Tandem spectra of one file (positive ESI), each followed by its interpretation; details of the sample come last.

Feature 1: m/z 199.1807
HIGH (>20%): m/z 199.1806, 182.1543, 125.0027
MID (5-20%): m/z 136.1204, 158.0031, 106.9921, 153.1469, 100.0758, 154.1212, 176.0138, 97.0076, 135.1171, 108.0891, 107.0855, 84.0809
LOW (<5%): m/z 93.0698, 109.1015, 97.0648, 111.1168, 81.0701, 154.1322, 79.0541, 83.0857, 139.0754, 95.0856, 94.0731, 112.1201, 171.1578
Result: The ion is C11H23N2O+. This scan alone may not settle the call. RT 347 s.

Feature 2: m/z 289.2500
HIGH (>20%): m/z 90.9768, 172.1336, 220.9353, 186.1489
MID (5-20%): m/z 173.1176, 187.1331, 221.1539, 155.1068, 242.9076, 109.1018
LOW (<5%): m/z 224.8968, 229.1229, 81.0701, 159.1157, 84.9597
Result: Small ions: 173.1176 C9H17O3+, 172.1336 C9H18NO2+, 109.1018 C8H13+. RT 428 s.

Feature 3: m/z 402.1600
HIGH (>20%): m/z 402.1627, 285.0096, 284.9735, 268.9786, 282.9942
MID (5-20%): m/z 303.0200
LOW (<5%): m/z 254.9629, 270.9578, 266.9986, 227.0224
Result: Reads as siloxane background ion. Confidence 0.95. RT 363 s.

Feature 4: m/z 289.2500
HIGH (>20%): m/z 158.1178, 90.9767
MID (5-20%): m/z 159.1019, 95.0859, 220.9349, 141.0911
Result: Small ions: 159.1019 C8H15O3+, 158.1178 C8H16NO2+, 95.0859 C7H11+. RT 372 s.

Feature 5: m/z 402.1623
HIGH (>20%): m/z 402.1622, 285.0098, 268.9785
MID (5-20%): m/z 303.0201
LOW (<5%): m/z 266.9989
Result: Reads as siloxane background ion. Confidence 0.95. RT 337 s.

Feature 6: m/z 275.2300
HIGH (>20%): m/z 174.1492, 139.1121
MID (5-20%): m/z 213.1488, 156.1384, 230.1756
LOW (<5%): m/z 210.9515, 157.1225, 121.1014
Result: Not annotated. RT 344 s.

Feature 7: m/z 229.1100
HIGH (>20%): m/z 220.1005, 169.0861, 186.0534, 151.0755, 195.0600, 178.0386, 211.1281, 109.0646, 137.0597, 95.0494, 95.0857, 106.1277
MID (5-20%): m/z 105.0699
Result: Small ions: 105.0699 C8H9+, 95.0857 C7H11+, 95.0494 C6H7O+. RT 263 s.

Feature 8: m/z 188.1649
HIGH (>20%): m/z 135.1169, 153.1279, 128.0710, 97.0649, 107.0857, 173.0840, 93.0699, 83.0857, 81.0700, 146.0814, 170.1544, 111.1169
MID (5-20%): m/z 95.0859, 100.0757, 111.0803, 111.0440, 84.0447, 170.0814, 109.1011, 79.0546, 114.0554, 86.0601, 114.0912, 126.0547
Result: Likely formula C10H21NO2 ([M+H]+, ion C10H22NO2+). Confidence 0.77. RT 399 s.
Fragment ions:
- m/z 170.1544 C10H20NO+ loss of H2O
- m/z 153.1279 C10H17O+ loss of H2O + NH3
- m/z 135.1169 C10H15+ loss of 2 H2O + NH3
- m/z 114.0912 C6H12NO+ loss of C4H10O
- m/z 111.1169 C8H15+ loss of C2H7NO2
- m/z 111.0803 C7H11O+ loss of C3H11NO
- m/z 109.1011 C8H13+ loss of C2H9NO2
- m/z 107.0857 C8H11+ loss of C2H11NO2
- m/z 100.0757 C5H10NO+ loss of C5H12O
- m/z 97.0649 C6H9O+ loss of C4H13NO
- m/z 95.0859 C7H11+ loss of C3H11NO2
- m/z 93.0699 C7H9+ loss of C3H13NO2
- m/z 86.0601 C4H8NO+ loss of C6H14O
- m/z 84.0447 C4H6NO+ loss of C6H16O
- m/z 83.0857 C6H11+ loss of C4H11NO2
- m/z 81.0700 C6H9+ loss of C4H13NO2
- m/z 79.0546 C6H7+ loss of C4H15NO2

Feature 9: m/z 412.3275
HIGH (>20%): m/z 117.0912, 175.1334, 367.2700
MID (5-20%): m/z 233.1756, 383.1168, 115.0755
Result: Ion formula probably C20H46NO7+. Confidence 0.59. RT 374 s.
Candidates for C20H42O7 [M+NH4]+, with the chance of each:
- CCOCC(C)OCC(C)OCC(C)OCC(C)OCC(C)OCC(C)O (0.32)
- CCOC(C)COC(C)COC(C)COC(C)COC(C)COC(C)CO (0.15)
- other (0.53)
Fragment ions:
- m/z 367.2700 C18H39O7+ loss of C2H7N
- m/z 175.1334 C9H19O3+
- m/z 117.0912 C6H13O2+
- m/z 115.0755 C6H11O2+

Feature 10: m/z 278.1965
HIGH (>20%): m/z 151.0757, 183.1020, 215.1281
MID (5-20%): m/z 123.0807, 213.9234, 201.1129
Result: Likely formula C13H24O5 ([M+NH4]+, ion C13H28NO5+). Confidence 0.89. RT 337 s.
Fragment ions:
- m/z 215.1281 C11H19O4+ loss of C2H9NO
- m/z 201.1129 C10H17O4+ loss of C3H11NO
- m/z 183.1020 C10H15O3+ loss of C3H13NO2
- m/z 151.0757 C9H11O2+ loss of C4H17NO3
- m/z 123.0807 C8H11O+ loss of C5H17NO4

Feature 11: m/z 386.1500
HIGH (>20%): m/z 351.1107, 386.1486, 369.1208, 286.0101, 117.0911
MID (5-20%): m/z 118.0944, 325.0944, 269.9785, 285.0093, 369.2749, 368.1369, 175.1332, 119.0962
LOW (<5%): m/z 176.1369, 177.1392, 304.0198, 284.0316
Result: Ion formula probably C16H26NaO9+. The selected precursor is its M+1 isotope peak. RT 375 s.

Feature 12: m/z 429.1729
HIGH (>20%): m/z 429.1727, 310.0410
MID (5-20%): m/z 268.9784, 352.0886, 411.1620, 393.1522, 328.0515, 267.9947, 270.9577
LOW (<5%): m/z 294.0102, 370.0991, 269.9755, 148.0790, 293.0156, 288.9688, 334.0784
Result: Mass differences fit H2O to 411.1620, 2 H2O to 393.1522, C3H9N to 370.0991. RT 251 s.

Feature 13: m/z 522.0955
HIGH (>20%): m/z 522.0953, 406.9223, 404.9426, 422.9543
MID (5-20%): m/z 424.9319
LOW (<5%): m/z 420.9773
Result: Reads as inorganic or metal-containing ion. Confidence 0.80. RT 319 s.

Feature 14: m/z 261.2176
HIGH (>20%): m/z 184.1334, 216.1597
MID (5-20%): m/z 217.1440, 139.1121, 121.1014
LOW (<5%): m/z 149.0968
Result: Ranked ion formulas (unconfirmed): C13H29N2O3+ (84% of fragment height). If right, neutral C13H28N2O3, [M+H]+. If C13H29N2O3+: main product ions: 216.1597 C11H22NO3+, 184.1334 C10H18NO2+, 139.1121 C9H15O+, 121.1014 C9H13+. Mass differences fit C2H7N to 216.1597. RT 391 s.

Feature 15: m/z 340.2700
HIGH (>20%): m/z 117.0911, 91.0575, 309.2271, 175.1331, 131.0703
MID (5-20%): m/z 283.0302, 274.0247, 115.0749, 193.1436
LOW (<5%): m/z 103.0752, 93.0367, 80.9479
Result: Mass differences fit CH5N to 309.2271. Small ions: 131.0703 C6H11O3+, 117.0911 C6H13O2+. RT 328 s.

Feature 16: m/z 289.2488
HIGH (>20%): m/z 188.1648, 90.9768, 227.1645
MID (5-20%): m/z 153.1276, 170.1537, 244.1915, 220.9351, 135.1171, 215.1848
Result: Ion formula probably C15H33N2O3+. Confidence 0.58. RT 399 s.
Fragment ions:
- m/z 244.1915 C13H26NO3+ loss of C2H7N
- m/z 188.1648 C10H22NO2+ loss of C5H11NO
- m/z 170.1537 C10H20NO+ loss of C5H13NO2
- m/z 153.1276 C10H17O+ loss of C5H16N2O2
- m/z 135.1171 C10H15+ loss of C5H18N2O3

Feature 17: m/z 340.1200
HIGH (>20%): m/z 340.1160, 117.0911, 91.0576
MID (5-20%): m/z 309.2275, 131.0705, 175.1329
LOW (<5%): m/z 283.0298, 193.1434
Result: Small ions: 131.0705 C6H11O3+, 117.0911 C6H13O2+. RT 328 s.

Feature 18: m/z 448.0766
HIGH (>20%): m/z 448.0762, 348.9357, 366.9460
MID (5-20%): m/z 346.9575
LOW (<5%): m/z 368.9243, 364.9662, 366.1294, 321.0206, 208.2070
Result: Reads as inorganic or metal-containing ion. Confidence 0.65. RT 302 s.

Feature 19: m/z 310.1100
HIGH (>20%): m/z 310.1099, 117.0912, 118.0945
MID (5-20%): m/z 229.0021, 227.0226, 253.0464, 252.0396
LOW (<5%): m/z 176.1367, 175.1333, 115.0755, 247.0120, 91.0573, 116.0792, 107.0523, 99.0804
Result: Small ions: 117.0912 C6H13O2+, 115.0755 C6H11O2+. RT 330 s.

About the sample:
Source given for the study: environmental samples
Mass spectrometer: Q Exactive
Study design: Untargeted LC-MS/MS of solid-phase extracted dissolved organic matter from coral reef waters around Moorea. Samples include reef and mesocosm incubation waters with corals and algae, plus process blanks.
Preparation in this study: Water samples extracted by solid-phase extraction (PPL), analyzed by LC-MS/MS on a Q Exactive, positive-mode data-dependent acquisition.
Setting: coral reef, Moorea
Material: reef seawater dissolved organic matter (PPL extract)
Extract: solid-phase extraction (PPL)
Title: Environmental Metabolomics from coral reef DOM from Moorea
